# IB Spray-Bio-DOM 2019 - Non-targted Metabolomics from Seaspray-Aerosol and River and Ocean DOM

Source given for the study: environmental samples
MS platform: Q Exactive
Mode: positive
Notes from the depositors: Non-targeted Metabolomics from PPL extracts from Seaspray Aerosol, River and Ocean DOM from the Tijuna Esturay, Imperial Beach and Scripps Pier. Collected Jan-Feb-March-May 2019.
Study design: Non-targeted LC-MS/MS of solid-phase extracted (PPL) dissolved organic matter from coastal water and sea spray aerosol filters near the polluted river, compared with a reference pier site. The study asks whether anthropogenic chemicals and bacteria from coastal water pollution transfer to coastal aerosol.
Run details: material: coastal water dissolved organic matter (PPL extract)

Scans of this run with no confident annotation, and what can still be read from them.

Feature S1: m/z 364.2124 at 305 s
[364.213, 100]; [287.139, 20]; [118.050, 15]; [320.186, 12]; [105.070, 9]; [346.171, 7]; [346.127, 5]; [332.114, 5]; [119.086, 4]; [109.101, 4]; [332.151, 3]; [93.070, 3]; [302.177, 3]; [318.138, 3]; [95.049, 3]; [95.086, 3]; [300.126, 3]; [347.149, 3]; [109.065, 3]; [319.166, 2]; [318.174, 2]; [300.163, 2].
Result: Best ion formula, uncertain: C20H30NO5+. Another ion of the same compound would help confirm this.
Annotated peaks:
- 93.070 = C7H9+
- 95.049 = C6H7O+
- 95.086 = C7H11+
- 105.070 = C8H9+
- 109.065 = C7H9O+
- 109.101 = C8H13+
- 118.050 = C4H8NO3+
- 119.086 = C9H11+
- 320.186 = C18H26NO4+ (loss of C2H4O)
- 364.213 = C20H30NO5+ (precursor)

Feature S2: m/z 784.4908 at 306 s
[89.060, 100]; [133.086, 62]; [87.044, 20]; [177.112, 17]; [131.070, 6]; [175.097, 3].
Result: [M+NH4]+ of C34H70O18, probably HO-PEG17-OH, OCCOCCOCCOCCOCCOCCOCCOCCOCCOCCOCCOCCOCCOCCOCCOCCOCCO. Class: Organooxygen compounds.
Annotated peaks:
- 87.044 = C4H7O2+
- 89.060 = C4H9O2+ from *CCOCCO
- 131.070 = C6H11O3+
- 133.086 = C6H13O3+ from *CCOCCOCCO
- 177.112 = C8H17O4+ from *CCOCCOCCOCCO
Structure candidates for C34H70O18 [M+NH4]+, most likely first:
- HO-PEG17-OH, OCCOCCOCCOCCOCCOCCOCCOCCOCCOCCOCCOCCOCCOCCOCCOCCOCCO 0.87
- not listed 0.13

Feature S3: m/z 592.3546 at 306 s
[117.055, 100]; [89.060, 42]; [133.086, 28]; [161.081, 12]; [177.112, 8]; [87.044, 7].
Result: [M+NH4]+ of C25H50O14, probably COC(=O)COCCOCCOCCOCCOCCOCCOCCOCCOCCOCCOCCO.
Annotated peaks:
- 87.044 = C4H7O2+
- 89.060 = C4H9O2+ from *CCOCCO
- 117.055 = C5H9O3+
- 133.086 = C6H13O3+ from *CCOCCOCCO
- 161.081 = C7H13O4+
- 177.112 = C8H17O4+ from *CCOCCOCCOCCO
Structure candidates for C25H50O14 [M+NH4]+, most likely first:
- COC(=O)COCCOCCOCCOCCOCCOCCOCCOCCOCCOCCOCCO 0.74
- not listed 0.26

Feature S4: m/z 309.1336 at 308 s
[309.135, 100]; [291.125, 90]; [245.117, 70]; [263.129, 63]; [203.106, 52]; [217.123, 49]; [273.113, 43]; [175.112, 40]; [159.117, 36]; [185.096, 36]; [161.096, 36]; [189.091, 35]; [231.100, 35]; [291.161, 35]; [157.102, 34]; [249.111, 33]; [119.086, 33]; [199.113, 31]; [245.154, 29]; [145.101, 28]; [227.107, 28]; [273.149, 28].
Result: The ion is C16H21O6+.
Annotated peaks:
- 119.086 = C9H11+ (loss of C7H10O6)
- 145.101 = C11H13+ (loss of C5H8O6)
- 157.102 = C12H13+ (loss of C4H8O6)
- 159.117 = C12H15+ (loss of C4H6O6)
- 161.096 = C11H13O+ (loss of C5H8O5)
- 175.112 = C12H15O+ (loss of C4H6O5)
- 185.096 = C13H13O+ (loss of C3H8O5)
- 189.091 = C12H13O2+ (loss of C4H8O4)
- 199.113 = C14H15O+ (loss of C2H6O5)
- 203.106 = C13H15O2+ (loss of C3H6O4)
- 217.123 = C14H17O2+ (loss of C2H4O4)
- 227.107 = C15H15O2+ (loss of CH6O4)
- 245.117 = C15H17O3+ (loss of CH2O2 + H2O)
- 263.129 = C15H19O4+ (loss of CH2O2)
- 273.113 = C16H17O4+ (loss of 2 H2O)
- 309.135 = C16H21O6+ (precursor)

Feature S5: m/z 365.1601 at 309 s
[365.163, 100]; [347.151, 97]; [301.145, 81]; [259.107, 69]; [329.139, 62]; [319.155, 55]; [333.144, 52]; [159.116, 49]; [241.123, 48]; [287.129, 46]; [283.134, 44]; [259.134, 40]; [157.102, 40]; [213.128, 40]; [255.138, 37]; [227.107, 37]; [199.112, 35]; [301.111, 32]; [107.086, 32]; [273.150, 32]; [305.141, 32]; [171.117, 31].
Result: Precursor loses H2O to 347.151, 2 H2O to 329.139, CH2O2 to 319.155, CH2O2 + H2O to 301.145. By mass alone: 171.117 C13H15+, 157.102 C12H13+, 107.086 C8H11+.

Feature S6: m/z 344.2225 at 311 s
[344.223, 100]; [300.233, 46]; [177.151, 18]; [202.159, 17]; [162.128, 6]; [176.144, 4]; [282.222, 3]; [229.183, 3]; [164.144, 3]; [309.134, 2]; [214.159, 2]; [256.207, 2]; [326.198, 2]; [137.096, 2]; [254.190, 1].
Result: Ion C21H30NO3+, likely [M+H]+ of C21H29NO3; structure open.
Annotated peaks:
- 137.096 = C9H13O+
- 162.128 = C11H16N+ (loss of C10H14O3)
- 164.144 = C11H18N+ (loss of C10H12O3)
- 176.144 = C12H18N+ (loss of C9H12O3)
- 177.151 = C12H19N+•
- 202.159 = C14H20N+ (loss of C7H10O3)
- 214.159 = C15H20N+ (loss of C6H10O3)
- 256.207 = C18H26N+ (loss of C3H4O3)
- 282.222 = C20H28N+ (loss of CH2O3)
- 300.233 = C20H30NO+ (loss of CO2)
- 344.223 = C21H30NO3+ (precursor)
Structure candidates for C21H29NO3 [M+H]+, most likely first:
- CCc1cc(CCC2(C3CCCC3)CC(=O)CC(=O)O2)cc(CC)n1 0.30
- not listed 0.70

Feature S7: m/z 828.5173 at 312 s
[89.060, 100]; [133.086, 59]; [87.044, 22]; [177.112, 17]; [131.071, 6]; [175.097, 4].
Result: [M+NH4]+ of C36H74O19, probably OCCOCCOCCOCCOCCOCCOCCOCCOCCOCCOCCOCCOCCOCCOCCOCCOCCOCCO.
Annotated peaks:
- 87.044 = C4H7O2+
- 89.060 = C4H9O2+ from *CCOCCO
- 131.071 = C6H11O3+
- 133.086 = C6H13O3+ from *CCOCCOCCO
- 177.112 = C8H17O4+ from *CCOCCOCCOCCO
Structure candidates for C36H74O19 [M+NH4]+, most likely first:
- OCCOCCOCCOCCOCCOCCOCCOCCOCCOCCOCCOCCOCCOCCOCCOCCOCCOCCO 0.70
- not listed 0.30

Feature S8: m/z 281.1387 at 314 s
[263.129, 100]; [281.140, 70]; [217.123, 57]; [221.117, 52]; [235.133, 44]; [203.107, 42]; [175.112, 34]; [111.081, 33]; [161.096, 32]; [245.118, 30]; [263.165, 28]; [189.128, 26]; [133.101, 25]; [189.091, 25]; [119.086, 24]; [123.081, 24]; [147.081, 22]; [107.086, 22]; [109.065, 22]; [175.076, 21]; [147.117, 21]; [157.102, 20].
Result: Ion C15H21O5+, likely [M+H]+ of C15H20O5; structure open.
Annotated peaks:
- 107.086 = C8H11+ (loss of C7H10O5)
- 109.065 = C7H9O+ (loss of C8H12O4)
- 111.081 = C7H11O+ (loss of C8H10O4)
- 119.086 = C9H11+ (loss of C6H10O5)
- 123.081 = C8H11O+ (loss of C7H10O4)
- 133.101 = C10H13+ (loss of C5H8O5)
- 147.081 = C10H11O+ (loss of C5H10O4)
- 147.117 = C11H15+ (loss of C4H6O5)
- 157.102 = C12H13+ (loss of C3H8O5)
- 161.096 = C11H13O+ (loss of C4H8O4)
- 175.076 = C11H11O2+ (loss of C4H10O3)
- 175.112 = C12H15O+ (loss of C3H6O4)
- 189.091 = C12H13O2+ (loss of C3H8O3)
- 189.128 = C13H17O+ (loss of C2H4O4)
- 203.107 = C13H15O2+ (loss of C2H6O3)
- 217.123 = C14H17O2+ (loss of CH2O2 + H2O)
- 235.133 = C14H19O3+ (loss of CH2O2)
- 245.118 = C15H17O3+ (loss of 2 H2O)
- 263.129 = C15H19O4+ (loss of H2O)
- 281.140 = C15H21O5+ (precursor)

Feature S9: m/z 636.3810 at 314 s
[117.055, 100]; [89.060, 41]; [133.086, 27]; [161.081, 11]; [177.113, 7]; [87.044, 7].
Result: [M+NH4]+ of C27H54O15, probably COC(=O)COCCOCCOCCOCCOCCOCCOCCOCCOCCOCCOCCOCCO.
Annotated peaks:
- 87.044 = C4H7O2+
- 89.060 = C4H9O2+ from *CCOCCO
- 117.055 = C5H9O3+
- 133.086 = C6H13O3+ from *CCOCCOCCO
- 161.081 = C7H13O4+
- 177.113 = C8H17O4+ from *CCOCCOCCOCCO
Structure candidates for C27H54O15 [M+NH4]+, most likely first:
- COC(=O)COCCOCCOCCOCCOCCOCCOCCOCCOCCOCCOCCOCCO 0.74
- O=C(O)CCOCCOCCOCCOCCOCCOCCOCCOCCOCCOCCOCCOCCO 0.06
- not listed 0.20

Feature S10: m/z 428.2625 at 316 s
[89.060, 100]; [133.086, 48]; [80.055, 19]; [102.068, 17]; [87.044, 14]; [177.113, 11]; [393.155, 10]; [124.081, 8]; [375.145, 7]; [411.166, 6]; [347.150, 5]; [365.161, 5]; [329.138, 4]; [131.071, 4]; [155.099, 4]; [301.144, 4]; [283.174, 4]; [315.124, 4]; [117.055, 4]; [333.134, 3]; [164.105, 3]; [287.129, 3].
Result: By mass alone: 133.086 C6H13O3+, 89.060 C4H9O2+, 87.044 C4H7O2+. Possible markers: 133.086 (polyethylene glycol unit), 89.060 (polyethylene glycol unit).

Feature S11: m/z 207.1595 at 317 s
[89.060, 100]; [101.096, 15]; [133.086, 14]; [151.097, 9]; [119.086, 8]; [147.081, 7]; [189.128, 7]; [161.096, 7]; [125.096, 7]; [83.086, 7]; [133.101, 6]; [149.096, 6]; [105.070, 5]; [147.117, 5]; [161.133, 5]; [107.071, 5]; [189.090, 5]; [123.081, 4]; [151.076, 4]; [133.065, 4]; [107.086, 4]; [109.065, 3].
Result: [M+H]+ of C10H22O4; best candidate, uncertain: Triethylene glycol monobutyl ether, CCCCOCCOCCOCCO. Class: Organooxygen compounds.
Annotated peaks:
- 83.086 = C6H11+ (loss of C4H12O4)
- 89.060 = C4H9O2+ (loss of C6H14O2)
- 101.096 = C6H13O+ (loss of C4H10O3)
- 105.070 = C8H9+ (loss of C2H14O4)
- 107.071 = C4H11O3+ (loss of C6H12O)
- 119.086 = C9H11+ (loss of CH12O4)
- 123.081 = C8H11O+ (loss of C2H12O3)
- 125.096 = C8H13O+ (loss of C2H10O3)
- 133.086 = C6H13O3+ (loss of C4H10O)
- 151.097 = C6H15O4+ (loss of C4H8)
Structure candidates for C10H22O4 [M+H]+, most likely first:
- Triethylene glycol monobutyl ether, CCCCOCCOCCOCCO 0.62
- not listed 0.38

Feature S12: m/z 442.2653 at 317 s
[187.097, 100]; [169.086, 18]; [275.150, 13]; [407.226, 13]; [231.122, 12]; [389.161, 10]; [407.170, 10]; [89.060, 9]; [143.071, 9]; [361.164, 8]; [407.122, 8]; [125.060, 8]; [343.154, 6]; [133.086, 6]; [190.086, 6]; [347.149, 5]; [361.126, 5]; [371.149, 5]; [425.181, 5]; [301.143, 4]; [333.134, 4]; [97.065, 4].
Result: Ion C19H40NO10+, likely [M+NH4]+ of C19H36O10; structure open. This scan alone may not settle the call.
Annotated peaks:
- 89.060 = C4H9O2+
- 125.060 = C7H9O2+
- 133.086 = C6H13O3+
- 143.071 = C7H11O3+
- 169.086 = C9H13O3+
- 187.097 = C9H15O4+
- 190.086 = C11H12NO2+
- 231.122 = C11H19O5+
Structure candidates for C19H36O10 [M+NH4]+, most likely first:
- O=C(O)CCCCCC(=O)OCCOCCOCCOCCOCCOCCO (in silico) 0.13
- not listed 0.87

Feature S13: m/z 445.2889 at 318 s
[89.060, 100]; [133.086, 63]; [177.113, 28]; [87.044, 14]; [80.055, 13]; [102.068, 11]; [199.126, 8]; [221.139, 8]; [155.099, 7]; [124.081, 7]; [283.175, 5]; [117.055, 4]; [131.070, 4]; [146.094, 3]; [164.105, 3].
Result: By mass alone: 133.086 C6H13O3+, 89.060 C4H9O2+, 87.044 C4H7O2+. Possible markers: 133.086 (polyethylene glycol unit), 89.060 (polyethylene glycol unit).

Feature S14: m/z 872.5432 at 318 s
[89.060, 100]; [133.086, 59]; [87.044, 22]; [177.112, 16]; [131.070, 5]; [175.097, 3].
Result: [M+NH4]+ of C38H78O20, probably OCCOCCOCCOCCOCCOCCOCCOCCOCCOCCOCCOCCOCCOCCOCCOCCOCCOCCOCCO.
Annotated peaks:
- 87.044 = C4H7O2+
- 89.060 = C4H9O2+ from *CCOCCO
- 131.070 = C6H11O3+
- 133.086 = C6H13O3+ from *CCOCCOCCO
- 177.112 = C8H17O4+ from *CCOCCOCCOCCO
Structure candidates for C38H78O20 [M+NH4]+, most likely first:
- OCCOCCOCCOCCOCCOCCOCCOCCOCCOCCOCCOCCOCCOCCOCCOCCOCCOCCOCCO 0.73
- not listed 0.27

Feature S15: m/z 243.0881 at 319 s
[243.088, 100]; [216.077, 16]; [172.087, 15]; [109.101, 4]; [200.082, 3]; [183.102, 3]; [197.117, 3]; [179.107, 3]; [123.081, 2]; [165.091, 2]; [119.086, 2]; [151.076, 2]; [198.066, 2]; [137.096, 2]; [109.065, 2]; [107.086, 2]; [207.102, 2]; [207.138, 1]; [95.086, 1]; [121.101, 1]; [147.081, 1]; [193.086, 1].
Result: [M+H]+ of C12H10N4O2; best candidate, uncertain: lumichrome, Cc1cc2nc3[nH]c(=O)[nH]c(=O)c3nc2cc1C.
Annotated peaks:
- 119.086 = C9H11+ (loss of C3N4O2)
- 147.081 = C10H11O+ (loss of C2N4O)
- 172.087 = C10H10N3+ (loss of C2HNO2)
- 198.066 = C11H8N3O+ (loss of CH3NO)
- 200.082 = C11H10N3O+ (loss of HNCO)
- 216.077 = C11H10N3O2+ (loss of HCN)
- 243.088 = C12H11N4O2+ (precursor)
Structure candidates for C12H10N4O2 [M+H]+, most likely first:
- lumichrome, Cc1cc2nc3[nH]c(=O)[nH]c(=O)c3nc2cc1C 0.62
- Cc1cc(C)c2nc3c(=O)[nH][nH]c(=O)c3nc2c1 0.04
- 9,10-dimethylbenzo[g]pteridine-2,4-dione, Cc1cccc2nc3c(=O)[nH]c(=O)nc-3n(C)c12 0.03
- not listed 0.31

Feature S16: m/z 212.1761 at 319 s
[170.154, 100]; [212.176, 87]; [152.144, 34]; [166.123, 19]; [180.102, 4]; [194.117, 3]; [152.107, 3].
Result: Ion C11H22N3O+, likely [M+H]+ of C11H21N3O; structure open.
Annotated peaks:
- 152.144 = C10H18N+ (loss of CH4N2O)
- 166.123 = C10H16NO+ (loss of CH6N2)
- 170.154 = C10H20NO+ (loss of CH2N2)
- 212.176 = C11H22N3O+ (precursor)

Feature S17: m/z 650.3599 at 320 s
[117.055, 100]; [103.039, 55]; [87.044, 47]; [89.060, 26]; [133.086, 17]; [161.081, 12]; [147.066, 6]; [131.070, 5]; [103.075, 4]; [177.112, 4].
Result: [M+NH4]+ of C27H52O16, probably COC(=O)COCCOCCOCCOCCOCCOCCOCCOCCOCCOCCOCCOCC(=O)O. Class: Carboxylic acids and derivatives.
Annotated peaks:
- 87.044 = C4H7O2+
- 89.060 = C4H9O2+
- 103.039 = C4H7O3+
- 103.075 = C5H11O2+
- 117.055 = C5H9O3+ from *CCOCC(=O)OC
- 131.070 = C6H11O3+
- 133.086 = C6H13O3+
- 147.066 = C6H11O4+
- 161.081 = C7H13O4+ from *CCOCCOCC(=O)OC
Structure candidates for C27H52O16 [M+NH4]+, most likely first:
- COC(=O)COCCOCCOCCOCCOCCOCCOCCOCCOCCOCCOCCOCC(=O)O 0.70
- not listed 0.30

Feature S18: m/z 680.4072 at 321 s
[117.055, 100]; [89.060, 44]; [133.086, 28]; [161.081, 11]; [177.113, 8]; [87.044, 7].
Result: [M+NH4]+ of C29H58O16; best candidate, uncertain: COC(=O)COCCOCCOCCOCCOCCOCCOCCOCCOCCOCCOCCOCCOCCO.
Annotated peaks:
- 87.044 = C4H7O2+
- 89.060 = C4H9O2+
- 117.055 = C5H9O3+
- 133.086 = C6H13O3+
- 161.081 = C7H13O4+
- 177.113 = C8H17O4+
Structure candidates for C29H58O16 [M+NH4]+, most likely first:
- COC(=O)COCCOCCOCCOCCOCCOCCOCCOCCOCCOCCOCCOCCOCCO 0.69
- O=C(O)CCOCCOCCOCCOCCOCCOCCOCCOCCOCCOCCOCCOCCOCCO 0.03
- not listed 0.28

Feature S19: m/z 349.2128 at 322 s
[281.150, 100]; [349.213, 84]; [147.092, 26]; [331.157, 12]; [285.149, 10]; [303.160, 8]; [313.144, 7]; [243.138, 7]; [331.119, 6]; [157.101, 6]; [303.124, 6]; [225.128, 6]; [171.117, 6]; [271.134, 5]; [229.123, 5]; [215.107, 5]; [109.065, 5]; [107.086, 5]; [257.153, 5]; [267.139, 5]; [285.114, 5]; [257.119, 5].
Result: Best ion formula, uncertain: C19H29N2O4+.
Annotated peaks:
- 107.086 = C8H11+
- 109.065 = C7H9O+
- 147.092 = C9H11N2+
- 157.101 = C12H13+ (loss of C7H16N2O4)
- 171.117 = C13H15+ (loss of C6H14N2O4)
- 215.107 = C14H15O2+ (loss of C5H14N2O2)
- 225.128 = C16H17O+ (loss of C3H12N2O3)
- 229.123 = C15H17O2+ (loss of C4H12N2O2)
- 243.138 = C16H19O2+ (loss of C3H10N2O2)
- 257.119 = C16H17O3+ (loss of C3H12N2O)
- 267.139 = C18H19O2+ (loss of CH10N2O2)
- 271.134 = C17H19O3+ (loss of C2H10N2O)
- 281.150 = C14H21N2O4+ (loss of C5H8)
- 285.149 = C18H21O3+ (loss of CH8N2O)
- 303.160 = C18H23O4+ (loss of CH6N2)
- 349.213 = C19H29N2O4+ (precursor)

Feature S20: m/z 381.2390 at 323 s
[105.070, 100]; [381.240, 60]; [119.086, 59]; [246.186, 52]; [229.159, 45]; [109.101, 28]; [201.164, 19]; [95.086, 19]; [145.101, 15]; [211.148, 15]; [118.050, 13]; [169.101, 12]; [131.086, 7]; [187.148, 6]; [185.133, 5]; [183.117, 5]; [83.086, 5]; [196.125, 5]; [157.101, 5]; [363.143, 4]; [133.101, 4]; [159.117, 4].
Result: Ranked ion formulas (unconfirmed): C20H33N2O5+ (score 0.71, explains 93%). If C20H33N2O5+: assigned ions: 246.186 C16H24NO+, 229.159 C16H21O+, 201.164 C15H21+, 187.148 C14H19+, 185.133 C14H17+, 183.117 C14H15+, 169.101 C13H13+, 157.101 C12H13+, 145.101 C11H13+, 133.101 C10H13+, 131.086 C10H11+, 119.086 C9H11+, 118.050 C4H8NO3+, 109.101 C8H13+, 105.070 C8H9+, 95.086 C7H11+, 83.086 C6H11+.

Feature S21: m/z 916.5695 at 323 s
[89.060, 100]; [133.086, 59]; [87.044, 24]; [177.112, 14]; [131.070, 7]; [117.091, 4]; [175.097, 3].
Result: [M+NH4]+ of C40H82O21, probably OCCOCCOCCOCCOCCOCCOCCOCCOCCOCCOCCOCCOCCOCCOCCOCCOCCOCCOCCOCCO.
Annotated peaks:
- 87.044 = C4H7O2+
- 89.060 = C4H9O2+ from *CCOCCO
- 131.070 = C6H11O3+
- 133.086 = C6H13O3+ from *CCOCCOCCO
- 177.112 = C8H17O4+ from *CCOCCOCCOCCO
Structure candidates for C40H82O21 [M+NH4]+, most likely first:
- OCCOCCOCCOCCOCCOCCOCCOCCOCCOCCOCCOCCOCCOCCOCCOCCOCCOCCOCCOCCO 0.77
- not listed 0.23

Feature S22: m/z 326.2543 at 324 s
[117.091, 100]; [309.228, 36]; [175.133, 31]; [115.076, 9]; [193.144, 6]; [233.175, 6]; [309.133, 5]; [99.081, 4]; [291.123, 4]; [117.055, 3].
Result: [M+NH4]+ of C15H32O6; a weak lead is PPG (5), CC(O)COC(C)COC(C)COC(C)COC(C)CO or something close to it.
Annotated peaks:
- 99.081 = C6H11O+
- 115.076 = C6H11O2+
- 117.091 = C6H13O2+
- 175.133 = C9H19O3+ (loss of C6H17NO3)
- 193.144 = C9H21O4+ (loss of C6H15NO2)
- 233.175 = C12H25O4+ (loss of C3H11NO2)
- 309.228 = C15H33O6+ (loss of NH3)
Structure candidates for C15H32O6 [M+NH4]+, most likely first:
- PPG (5), CC(O)COC(C)COC(C)COC(C)COC(C)CO 0.33
- OCCCOCCCOCCCOCCCOCCCO 0.22
- CC(O)COCC(C)OCC(C)OCC(C)OCC(C)O (in silico) 0.06
- CC(O)COC(C)COCC(C)OCC(C)OCC(C)O 0.04
- CC(O)COCC(C)OC(C)COCC(C)OC(C)CO 0.03
- not listed 0.32
